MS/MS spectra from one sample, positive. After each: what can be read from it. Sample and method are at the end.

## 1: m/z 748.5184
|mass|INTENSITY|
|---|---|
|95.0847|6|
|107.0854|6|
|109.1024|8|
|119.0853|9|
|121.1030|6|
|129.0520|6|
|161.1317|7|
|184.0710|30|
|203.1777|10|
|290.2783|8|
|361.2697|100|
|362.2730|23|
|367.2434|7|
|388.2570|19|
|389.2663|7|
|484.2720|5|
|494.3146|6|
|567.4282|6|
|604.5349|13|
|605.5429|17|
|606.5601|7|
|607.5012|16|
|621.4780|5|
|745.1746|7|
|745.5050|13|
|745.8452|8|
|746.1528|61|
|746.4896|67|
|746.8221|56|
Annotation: Precursor loses C2H8NO4P to 607.5012. Small ions: 119.0853 C9H11+, 109.1024 C8H13+, 107.0854 C8H11+. Formula: undetermined. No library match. Elutes at 10.2 min.

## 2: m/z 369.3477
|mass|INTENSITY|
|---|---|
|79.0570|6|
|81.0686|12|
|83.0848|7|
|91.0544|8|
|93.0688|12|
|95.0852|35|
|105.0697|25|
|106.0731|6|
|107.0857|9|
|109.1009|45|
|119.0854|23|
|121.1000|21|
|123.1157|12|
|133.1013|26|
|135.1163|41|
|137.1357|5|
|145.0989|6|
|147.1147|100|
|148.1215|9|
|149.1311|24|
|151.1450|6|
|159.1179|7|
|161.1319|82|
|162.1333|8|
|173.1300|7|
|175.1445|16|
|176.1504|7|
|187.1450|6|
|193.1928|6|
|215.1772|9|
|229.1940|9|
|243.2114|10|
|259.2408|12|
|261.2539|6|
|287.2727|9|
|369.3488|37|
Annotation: Small ions: 159.1179 C12H15+, 133.1013 C10H13+, 119.0854 C9H11+, 107.0857 C8H11+, 105.0697 C8H9+, 91.0544 C7H7+. Formula: undetermined. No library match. Elutes at 10.5 min.

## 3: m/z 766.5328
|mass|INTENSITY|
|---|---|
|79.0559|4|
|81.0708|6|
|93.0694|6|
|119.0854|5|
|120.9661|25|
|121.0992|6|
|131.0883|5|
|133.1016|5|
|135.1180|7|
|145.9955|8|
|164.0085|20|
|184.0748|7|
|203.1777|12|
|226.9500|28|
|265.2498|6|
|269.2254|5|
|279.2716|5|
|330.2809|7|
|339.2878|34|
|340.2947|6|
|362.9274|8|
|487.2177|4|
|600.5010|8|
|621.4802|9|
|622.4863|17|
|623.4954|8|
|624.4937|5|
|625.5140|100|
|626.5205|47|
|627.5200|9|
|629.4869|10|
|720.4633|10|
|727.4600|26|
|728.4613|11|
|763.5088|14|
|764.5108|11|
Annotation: Precursor loses C2H8NO4P to 625.5140. Small ions: 135.1180 C10H15+, 81.0708 C6H9+. Formula: undetermined. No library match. Elutes at 11.1 min.

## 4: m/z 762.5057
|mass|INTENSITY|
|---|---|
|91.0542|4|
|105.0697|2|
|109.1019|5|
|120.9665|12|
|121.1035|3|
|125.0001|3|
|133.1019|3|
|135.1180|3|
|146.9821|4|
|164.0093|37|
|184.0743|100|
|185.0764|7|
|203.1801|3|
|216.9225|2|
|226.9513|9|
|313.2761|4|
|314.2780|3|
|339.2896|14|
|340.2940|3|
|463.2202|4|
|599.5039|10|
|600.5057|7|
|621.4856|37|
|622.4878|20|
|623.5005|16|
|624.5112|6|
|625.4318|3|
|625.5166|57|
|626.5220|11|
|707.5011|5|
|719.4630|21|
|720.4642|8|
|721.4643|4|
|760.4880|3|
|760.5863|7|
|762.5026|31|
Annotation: Ion formula probably C41H74NNaO8P+. Elutes at 12.1 min.
Peak formulas, by exact mass: m/z 109.1019 C8H13+; m/z 146.9821 C2H5NaO4P+; m/z 164.0093 C2H8NNaO4P+; m/z 313.2761 C19H37O3+; m/z 621.4856 C39H66NaO4+; m/z 625.5166 C39H70NaO4+; m/z 719.4630 C39H69NaO8P+; m/z 762.5026 C41H74NNaO8P+ (precursor)

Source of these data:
Source: Mus musculus
Mass spectrometer: impact
Preparation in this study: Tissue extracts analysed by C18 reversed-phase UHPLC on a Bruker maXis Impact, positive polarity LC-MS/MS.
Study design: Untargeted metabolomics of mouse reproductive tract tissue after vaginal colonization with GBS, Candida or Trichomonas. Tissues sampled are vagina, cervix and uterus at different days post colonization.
Method: C18 RP-UHPLC positive maXis Impact
Treatment: Trichomonas colonization
Material: uterus
MassIVE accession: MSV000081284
